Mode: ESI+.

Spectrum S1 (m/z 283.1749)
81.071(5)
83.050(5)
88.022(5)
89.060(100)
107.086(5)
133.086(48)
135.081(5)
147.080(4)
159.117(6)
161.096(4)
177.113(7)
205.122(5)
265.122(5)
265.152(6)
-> Ranked ion formulas (unconfirmed): C12H27O7+ (54% of fragment height). Top candidate: [M+H]+ of C12H26O7. Under C12H27O7+: assigned ions: 177.113 C8H17O4+, 147.080 C10H11O+, 135.081 C9H11O+, 133.086 C6H13O3+, 107.086 C8H11+, 89.060 C4H9O2+, 83.050 C5H7O+, 81.071 C6H9+. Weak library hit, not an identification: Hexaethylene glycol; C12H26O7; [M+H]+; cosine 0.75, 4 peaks. Retention 2.4 min.

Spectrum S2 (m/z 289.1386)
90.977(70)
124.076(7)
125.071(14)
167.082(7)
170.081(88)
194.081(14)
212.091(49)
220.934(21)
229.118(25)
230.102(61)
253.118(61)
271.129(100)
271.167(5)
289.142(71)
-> Neutral losses: H2O to 271.129, 2 H2O to 253.118, C2H4O2 to 229.118. Low-mass fragments fit 170.081 C8H12NO3+, 167.082 C8H11N2O2+, 125.071 C6H9N2O+, 124.076 C7H10NO+. No formula scored well. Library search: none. Retention 0.9 min.

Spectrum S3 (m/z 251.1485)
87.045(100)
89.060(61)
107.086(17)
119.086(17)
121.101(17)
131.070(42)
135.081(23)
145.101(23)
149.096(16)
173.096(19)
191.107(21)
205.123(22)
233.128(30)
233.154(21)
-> Low-mass fragments fit 135.081 C9H11O+, 131.070 C6H11O3+, 121.101 C9H13+, 107.086 C8H11+, 89.060 C4H9O2+, 87.045 C4H7O2+. Ranked ion formulas (unconfirmed): C11H23O6+ (59% of fragment height). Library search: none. Retention 3.0 min.

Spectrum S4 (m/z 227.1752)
79.055(2) (C6H7+)
90.977(16)
96.081(20) (C6H10N+)
97.065(2) (C6H9O+)
113.108(4) (C6H13N2+)
114.092(14) (C6H12NO+)
121.101(2) (C9H13+)
149.096(2) (C10H13O+ (loss of C2H10N2O))
158.964(2)
167.070(2)
199.118(3)
209.128(3)
209.165(22) (C12H21N2O+ (loss of H2O))
227.175(100) (precursor)
-> Ion formula probably C12H23N2O2+. Confidence 0.62. Retention 2.5 min.

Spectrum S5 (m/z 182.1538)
81.070(23) (C6H9+)
83.050(81) (C5H7O+ (loss of C6H13N))
108.081(16) (C7H10N+ (loss of C4H10O))
109.065(18) (C7H9O+ (loss of C4H11N))
110.097(19) (C7H12N+ (loss of C4H8O))
124.040(8)
126.092(9) (C7H12NO+ (loss of C4H8))
136.076(20)
138.092(9) (C8H12NO+ (loss of C3H8))
139.112(17) (C9H15O+ (loss of C2H5N))
154.086(83)
164.070(9)
164.107(13)
182.154(100) (precursor)
-> Ion formula C11H20NO+; adduct and structure open. Confidence 0.98. Retention 2.4 min.

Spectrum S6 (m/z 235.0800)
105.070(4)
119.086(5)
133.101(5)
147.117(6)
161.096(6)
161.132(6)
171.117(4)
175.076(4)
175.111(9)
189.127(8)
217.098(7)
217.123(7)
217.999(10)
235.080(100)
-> Ion formula C8H12N4NaO3+; adduct and structure open. This ion alone may not settle the call. Retention 2.0 min.

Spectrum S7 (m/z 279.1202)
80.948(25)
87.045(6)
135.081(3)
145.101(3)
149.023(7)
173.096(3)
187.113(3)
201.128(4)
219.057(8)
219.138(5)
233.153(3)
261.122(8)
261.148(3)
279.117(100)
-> Low-mass fragments fit 135.081 C9H11O+, 87.045 C4H7O2+. No formula scored well. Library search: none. Retention 2.3 min.

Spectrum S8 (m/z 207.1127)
80.948(4)
81.034(11) (C5H5O+)
105.070(6) (C8H9+)
119.086(9) (C9H11+ (loss of C2H4N2O2))
125.023(5)
133.101(6) (C10H13+ (loss of CH2N2O2))
143.014(10)
147.117(7)
148.076(5) (C9H10NO+ (loss of C2H5NO))
161.096(8)
176.071(4) (C10H10NO2+ (loss of CH5N))
189.104(13)
189.127(5)
207.113(100) (precursor)
-> Ion formula C11H15N2O2+; adduct and structure open. Confidence 0.98. Retention 1.0 min.

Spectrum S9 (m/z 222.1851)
91.055(58) (C7H7+)
114.128(2) (C7H16N+)
130.123(24) (C7H16NO+ (loss of C7H8))
136.112(2) (C9H14N+ (loss of C5H10O))
152.070(2)
162.090(2)
176.106(6)
178.122(2)
180.065(3)
180.102(2)
204.065(2)
204.100(6)
207.110(2)
222.185(100) (precursor)
-> Ion formula probably C14H24NO+. This scan alone may not settle the call. Confidence 0.89. Retention 3.0 min.

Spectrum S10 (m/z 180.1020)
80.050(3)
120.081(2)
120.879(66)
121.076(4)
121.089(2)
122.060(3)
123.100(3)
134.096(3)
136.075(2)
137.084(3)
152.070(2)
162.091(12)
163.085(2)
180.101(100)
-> Likely formula C10H13NO2 ([M+H]+, ion C10H14NO2+). Retention 0.6 min.

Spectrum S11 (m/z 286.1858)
87.045(100) (C4H7O2+)
89.060(4) (C4H9O2+)
103.076(1)
131.070(17) (C6H11O3+)
133.087(1)
151.096(4)
163.097(3)
194.064(1)
219.123(19) (C10H19O5+ (loss of CH9NO2))
226.143(3)
237.133(4)
-> Likely formula C11H24O7 ([M+NH4]+, ion C11H28NO7+). Confidence 0.71. Retention 2.7 min.
Possible structures for C11H24O7 [M+NH4]+ (probability): COC(O)COCCOCCOCCOCCO, p=0.15; something else, p=0.85

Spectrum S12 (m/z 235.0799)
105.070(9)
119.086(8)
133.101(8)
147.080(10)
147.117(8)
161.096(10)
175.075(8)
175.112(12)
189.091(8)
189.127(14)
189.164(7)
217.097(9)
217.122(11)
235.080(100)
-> Ion formula probably C8H12N4NaO3+. This ion alone may not settle the call. Retention 1.4 min.

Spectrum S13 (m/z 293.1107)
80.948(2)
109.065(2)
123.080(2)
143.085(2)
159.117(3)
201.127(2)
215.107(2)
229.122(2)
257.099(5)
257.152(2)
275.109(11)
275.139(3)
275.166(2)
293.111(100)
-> Ion formula C12H18N2NaO5+; adduct and structure open. This ion alone may not settle the call. Retention 2.2 min.

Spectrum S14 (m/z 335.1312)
159.117(1)
173.096(1)
183.117(1)
229.122(2)
259.115(11) (C10H20NaO6+ (loss of C2H4O3))
290.150(1)
317.120(100) (C12H22NaO8+ (loss of H2O))
-> Likely formula C12H24O9 ([M+Na]+, ion C12H24NaO9+). This ion alone may not settle the call. Confidence 0.82. Retention 2.7 min.

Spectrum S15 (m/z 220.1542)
79.055(4) (C6H7+)
81.070(11) (C6H9+)
84.081(3) (C5H10N+)
99.081(21) (C6H11O+)
104.071(4) (C4H10NO2+)
116.107(6) (C6H14NO+)
128.107(66) (C7H14NO+ (loss of C3H8O3))
136.062(11)
148.062(51) (C5H10NO4+ (loss of C5H12))
154.123(10) (C9H16NO+ (loss of CH6O3))
160.062(3)
202.110(7)
202.144(24) (C10H20NO3+ (loss of H2O))
220.153(100) (precursor)
-> Likely formula C10H21NO4 ([M+H]+, ion C10H22NO4+). Confidence 0.87. Retention 0.8 min.
Possible structures for C10H21NO4 [M+H]+ (probability): Miglustat, CCCCN1CC(O)C(O)C(O)C1CO, p=0.23; N-(3,5,6-trihydroxy-4-methylhexyl)propanamide, CCC(=O)NCCC(O)C(C)C(O)CO, p=0.04; something else, p=0.73

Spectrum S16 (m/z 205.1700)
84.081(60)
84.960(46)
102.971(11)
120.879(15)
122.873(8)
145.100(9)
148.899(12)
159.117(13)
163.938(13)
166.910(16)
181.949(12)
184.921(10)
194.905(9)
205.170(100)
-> Ion formula probably C13H21N2+. Retention 0.6 min.

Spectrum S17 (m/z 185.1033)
84.960(12)
97.065(6)
111.045(6)
125.060(9)
125.097(5)
126.092(5)
139.076(6)
140.144(6)
157.101(8)
157.171(4)
167.071(5)
169.073(8) (C6H9N4O2+ (loss of CH4))
170.080(100) (C6H10N4O2+•)
185.104(78) (precursor)
-> Likely formula C7H12N4O2 ([M+H]+, ion C7H13N4O2+). Confidence 0.85. Retention 1.5 min.

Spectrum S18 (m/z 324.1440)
111.044(19) (C6H7O2+)
163.075(2)
191.070(5) (C11H11O3+)
193.050(2)
195.065(2)
212.006(4)
213.009(5)
219.065(23) (C12H11O4+)
221.044(11) (C11H9O5+)
233.082(2)
261.076(11) (C14H13O5+ (loss of C2H9NO))
279.086(100) (C14H15O6+ (loss of C2H7N))
280.109(2)
306.087(4)
-> Ion formula probably C16H22NO6+. Confidence 0.83. Retention 3.0 min.

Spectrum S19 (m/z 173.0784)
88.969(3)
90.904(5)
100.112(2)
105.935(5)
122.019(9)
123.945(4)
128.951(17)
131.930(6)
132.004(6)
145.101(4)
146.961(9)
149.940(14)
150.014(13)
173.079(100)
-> Ion formula probably C6H14NaO4+. The call may need more than this one scan. Retention 0.7 min.

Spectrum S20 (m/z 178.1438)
88.076(1) (C4H10NO+ (loss of C4H10O2))
91.055(1) (C7H7+ (loss of CH13NO3))
102.092(19) (C5H12NO+ (loss of C3H8O2))
118.881(20)
119.049(2)
120.102(6) (C5H14NO2+ (loss of C3H6O))
132.102(1)
134.118(7) (C6H16NO2+ (loss of C2H4O))
136.851(1)
142.103(1)
150.091(1)
172.942(1)
172.955(2)
178.144(100) (precursor)
-> Ion formula C8H20NO3+; adduct and structure open. Confidence 0.95. Retention 0.7 min.
Possible structures for C8H20NO3 [M]+ (probability): bis(2-hydroxyethyl)-(3-hydroxypropyl)-methylazanium, C[N+](CCO)(CCO)CCCO, p=0.36; bis(2-hydroxyethyl)-(2-hydroxypropyl)-methylazanium, CC(O)C[N+](C)(CCO)CCO, p=0.03; something else, p=0.61

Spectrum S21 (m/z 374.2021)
87.045(100) (C4H7O2+)
89.060(51) (C4H9O2+)
99.044(29) (C5H7O2+)
101.060(7) (C5H9O2+)
103.039(74) (C4H7O3+)
103.076(8) (C5H11O2+)
125.060(6) (C7H9O2+)
131.070(15) (C6H11O3+)
133.086(44) (C6H13O3+)
145.086(7) (C7H13O3+)
177.112(7) (C8H17O4+)
275.149(7) (C13H23O6+ (loss of CH9NO4))
339.166(13) (C14H27O9+ (loss of H2O + NH3))
357.211(10)
-> Ion formula probably C14H32NO10+. Confidence 0.61. Retention 3.0 min.

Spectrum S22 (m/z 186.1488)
84.045(3)
88.076(6) (C4H10NO+ (loss of C6H10O))
97.065(2)
98.061(2)
122.035(3)
126.055(6)
128.107(100) (C7H14NO+ (loss of C3H6O))
138.055(2)
141.066(6)
144.065(3)
159.076(8)
168.138(6) (C10H18NO+ (loss of H2O))
169.061(15)
186.149(14) (precursor)
-> Likely formula C10H19NO2 ([M+H]+, ion C10H20NO2+). Confidence 0.81. Retention 1.0 min.

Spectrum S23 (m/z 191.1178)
87.045(6)
110.060(4) (C6H8NO+ (loss of C5H7N))
130.066(3) (C9H8N+ (loss of C2H7NO))
131.086(2) (C10H11+ (loss of CH4N2O))
132.081(2) (C9H10N+ (loss of C2H5NO))
135.080(1) (C9H11O+ (loss of C2H4N2))
145.076(3) (C9H9N2+ (loss of C2H6O))
145.101(5)
149.096(1) (C10H13O+ (loss of CH2N2))
160.076(15) (C10H10NO+ (loss of CH5N))
173.072(3)
173.094(2)
173.108(2) (C11H13N2+ (loss of H2O))
191.118(100) (precursor)
-> Likely formula C11H14N2O ([M+H]+, ion C11H15N2O+). Confidence 0.85. Retention 1.7 min.
Possible structures (probability): N-Methylserotonin, CNCCc1c[nH]c2ccc(O)cc12 as [M+H]+, p=0.16; alline, CN1CCC2(O)c3ccccc3NC12 as [M+H]+, p=0.10; N-(2-hydroxyphenyl)-4-(methylamino)butanamide, CNCCCC(=O)Nc1ccccc1O as [M+H-H2O]+, p=0.08; Cytisine, O=c1cccc2n1CC1CNCC2C1 as [M+H]+, p=0.08; something else, p=0.58

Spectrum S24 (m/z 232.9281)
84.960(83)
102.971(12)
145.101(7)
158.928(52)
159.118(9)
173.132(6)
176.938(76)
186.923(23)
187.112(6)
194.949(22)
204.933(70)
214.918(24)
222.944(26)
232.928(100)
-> Reads as inorganic or metal-containing ion. Confidence 0.80. Retention 0.7 min.

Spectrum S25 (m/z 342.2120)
87.045(31) (C4H7O2+)
89.060(58) (C4H9O2+)
103.039(100) (C4H7O3+)
131.070(23) (C6H11O3+)
133.086(34) (C6H13O3+)
147.065(11) (C6H11O4+)
163.096(10) (C7H15O4+)
175.097(16) (C8H15O4+)
177.112(18) (C8H17O4+)
191.092(9)
251.149(17) (C11H23O6+ (loss of C3H9NO2))
269.160(13) (C11H25O7+ (loss of C3H7NO))
279.143(12) (C12H23O7+ (loss of C2H9NO))
297.154(71) (C12H25O8+ (loss of C2H7N))
-> [M+NH4]+ of C14H28O8; a weak lead is CCOC(=O)COCCOCCOCCOCCOCCO or something close to it. Confidence 0.51. Retention 2.9 min.
Possible structures for C14H28O8 [M+NH4]+ (probability): CCOC(=O)COCCOCCOCCOCCOCCO, p=0.42; something else, p=0.58

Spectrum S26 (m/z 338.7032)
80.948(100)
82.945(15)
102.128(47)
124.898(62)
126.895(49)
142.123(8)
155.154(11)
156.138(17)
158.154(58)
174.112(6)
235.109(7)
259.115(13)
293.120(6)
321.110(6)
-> Low-mass fragments fit 102.128 C6H16N+. No formula scored well. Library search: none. Retention 0.6 min.

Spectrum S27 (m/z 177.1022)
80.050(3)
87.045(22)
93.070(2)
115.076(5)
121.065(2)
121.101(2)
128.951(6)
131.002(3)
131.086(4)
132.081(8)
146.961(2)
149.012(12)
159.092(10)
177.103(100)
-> Likely formula C10H12N2O ([M+H]+, ion C10H13N2O+). Retention 0.9 min.

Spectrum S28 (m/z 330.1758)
87.045(100) (C4H7O2+)
89.060(75) (C4H9O2+)
99.044(36) (C5H7O2+)
101.060(16) (C5H9O2+)
103.039(79) (C4H7O3+)
103.076(10) (C5H11O2+)
131.070(15) (C6H11O3+)
133.086(35) (C6H13O3+)
163.096(16) (C7H15O4+)
177.112(28) (C8H17O4+)
231.122(20) (C11H19O5+ (loss of CH9NO4))
295.138(20) (C12H23O8+ (loss of H2O + NH3))
313.186(13)
330.172(24)
-> Likely formula C12H24O9 ([M+NH4]+, ion C12H28NO9+). Confidence 0.88. Retention 2.6 min.

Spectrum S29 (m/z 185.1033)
79.055(3)
84.960(8)
98.061(3)
121.065(3)
121.101(3)
125.060(4)
125.108(10)
126.091(43)
143.118(3)
157.101(4)
162.007(3)
169.072(4) (C6H9N4O2+ (loss of CH4))
170.080(100) (C6H10N4O2+•)
185.104(68) (precursor)
-> Likely formula C7H12N4O2 ([M+H]+, ion C7H13N4O2+). Confidence 0.83. Retention 2.1 min.

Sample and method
Source given for the study: environmental samples
Instrument: Q Exactive
Preparation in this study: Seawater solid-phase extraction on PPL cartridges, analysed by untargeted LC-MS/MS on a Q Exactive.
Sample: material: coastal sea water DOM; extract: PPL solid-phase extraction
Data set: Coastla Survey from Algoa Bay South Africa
